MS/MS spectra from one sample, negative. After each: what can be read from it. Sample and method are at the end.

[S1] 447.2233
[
59.014 | 100 [C2H3O2-]
68.251 | 27
79.434 | 32
87.009 | 29 [C3H3O3-]
116.712 | 27
275.110 | 33
]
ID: Ion formula probably C21H35O10-. RT 598 s. Energy setting: 30.

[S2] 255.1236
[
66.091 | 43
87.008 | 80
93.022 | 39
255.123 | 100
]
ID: Ion formula C13H19O5-; adduct and structure open. A better scan would help confirm this. The spectrum may be mixed. RT 598 s. Energy setting: 30.

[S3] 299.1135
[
59.014 | 100 [C2H3O2-]
87.009 | 82 [C3H3O3-]
113.061 | 50 [C6H9O2- (C8H10O5 lost)]
263.253 | 30
]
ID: Ion formula probably C14H19O7-. The spectrum may be mixed. RT 598 s. Energy setting: 30.

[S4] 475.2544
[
57.035 | 23 [C3H5O-]
59.014 | 100 [C2H3O2-]
159.153 | 23
396.719 | 22
]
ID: Ion formula probably C23H39O10-. RT 598 s. Energy setting: 30.

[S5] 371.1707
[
57.034 | 26 [C3H5O-]
59.014 | 100 [C2H3O2-]
177.525 | 17
195.331 | 19
288.660 | 18
319.600 | 18
]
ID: Ion formula C18H27O8-; adduct and structure open. The spectrum may be mixed. RT 598 s. Energy setting: 30.

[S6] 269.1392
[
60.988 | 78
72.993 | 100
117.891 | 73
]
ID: Ion formula probably C14H21O5-. The spectrum may be mixed. RT 598 s. Energy setting: 30.

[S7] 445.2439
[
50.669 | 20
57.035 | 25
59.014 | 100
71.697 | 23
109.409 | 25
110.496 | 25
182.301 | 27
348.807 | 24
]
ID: Ion formula probably C22H37O9-. A better scan would help confirm this. Some main peaks are unassigned, so the spectrum may be mixed. The spectrum may be mixed. RT 598 s. Energy setting: 30.

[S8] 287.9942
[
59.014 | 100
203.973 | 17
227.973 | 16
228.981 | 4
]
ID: Mass differences fit C2H4O2 to 227.973. Formula candidates: C8H8N3O5P2- (score 0.69, explains 92%); C6H11NO8PS- (score 0.24, explains 100%). Top candidate: [M-H]- of C8H9N3O5P2. Under C8H8N3O5P2-: fragments: 227.973 C6H4N3O3P2-, 203.973 C4H4N3O3P2-, 59.014 C2H3O2-. RT 598 s. Energy setting: 30.

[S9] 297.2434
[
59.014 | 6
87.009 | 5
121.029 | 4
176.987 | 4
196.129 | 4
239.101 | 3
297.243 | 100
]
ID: Ion formula probably C18H33O3-. RT 598 s. Energy setting: 30.

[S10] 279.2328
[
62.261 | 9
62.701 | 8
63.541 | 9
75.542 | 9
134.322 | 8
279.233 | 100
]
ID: Ion formula probably C18H31O2-. Another ion of the same compound would help confirm this. RT 599 s. Energy setting: 30.

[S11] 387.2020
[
59.014 | 100 [C2H3O2-]
71.013 | 20 [C3H3O2-]
170.401 | 18
]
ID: Ion formula C19H31O8-; adduct and structure open. A better scan would help confirm this. The spectrum may be mixed. RT 599 s. Energy setting: 30.

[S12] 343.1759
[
59.014 | 100 [C2H3O2-]
87.009 | 26 [C3H3O3-]
283.121 | 26
]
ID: Ion formula C17H27O7-; adduct and structure open. A better scan would help confirm this. The spectrum may be mixed. RT 599 s. Energy setting: 30.

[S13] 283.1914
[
55.921 | 49
79.043 | 50
83.050 | 100 [C5H7O-]
99.045 | 60 [C5H7O2- (C11H20O2 lost)]
224.964 | 45
239.201 | 52 [C15H27O2- (CO2 lost)]
]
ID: Ion formula probably C16H27O4-. The spectrum may be mixed. RT 599 s. Energy setting: 30.
Candidates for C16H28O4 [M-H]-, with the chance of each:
  4,4-dimethyl-2-nonyl-5-oxooxolane-3-carboxylic acid, CCCCCCCCCC1OC(=O)C(C)(C)C1C(=O)O: 0.12
  not listed: 0.88

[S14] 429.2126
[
59.014 | 100 [C2H3O2-]
69.938 | 18
87.009 | 23 [C3H3O3-]
139.078 | 17
254.221 | 16
401.422 | 17
]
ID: Ion formula C21H33O9-; adduct and structure open. A better scan would help confirm this. The spectrum may be mixed. RT 599 s. Energy setting: 30.

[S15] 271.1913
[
87.009 | 78 [C3H3O3- (C12H24O lost)]
142.974 | 34
271.193 | 100 [precursor]
]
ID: Ion formula C15H27O4-; adduct and structure open. A better scan would help confirm this. The spectrum may be mixed. RT 599 s. Energy setting: 30.

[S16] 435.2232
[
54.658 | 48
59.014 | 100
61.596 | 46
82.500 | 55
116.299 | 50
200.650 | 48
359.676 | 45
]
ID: Ion formula probably C20H35O10-. A better scan would help confirm this. Some main peaks are unassigned, so the spectrum may be mixed. RT 599 s. Energy setting: 30.

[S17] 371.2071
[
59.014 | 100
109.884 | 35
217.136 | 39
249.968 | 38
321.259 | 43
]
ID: Ion formula probably C19H31O7-. Some main peaks are unassigned, so the spectrum may be mixed. The spectrum may be mixed. RT 600 s. Energy setting: 30.

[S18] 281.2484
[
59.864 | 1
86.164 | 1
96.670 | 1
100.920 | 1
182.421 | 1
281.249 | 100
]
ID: Ion formula C18H33O2-; adduct and structure open. A better scan would help confirm this. RT 600 s. Energy setting: 30.

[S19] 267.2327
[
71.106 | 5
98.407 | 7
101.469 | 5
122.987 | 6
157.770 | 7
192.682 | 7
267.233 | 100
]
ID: Ion formula C17H31O2-; adduct and structure open. A better scan would help confirm this. RT 600 s. Energy setting: 30.

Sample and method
Sample origin: Caenorhabditis elegans
MS platform: Thermo Orbitrap ID-X Tribrid
Study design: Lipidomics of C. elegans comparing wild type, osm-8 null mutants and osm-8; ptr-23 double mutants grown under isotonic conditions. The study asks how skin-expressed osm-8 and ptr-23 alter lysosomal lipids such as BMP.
This injection: time: day 1 adult; genotype: wild type; medium: NGM plates with OP50, 51 mM NaCl; method: negative mode lipidomics, C18; material: whole worms (day 1 adults)
Title: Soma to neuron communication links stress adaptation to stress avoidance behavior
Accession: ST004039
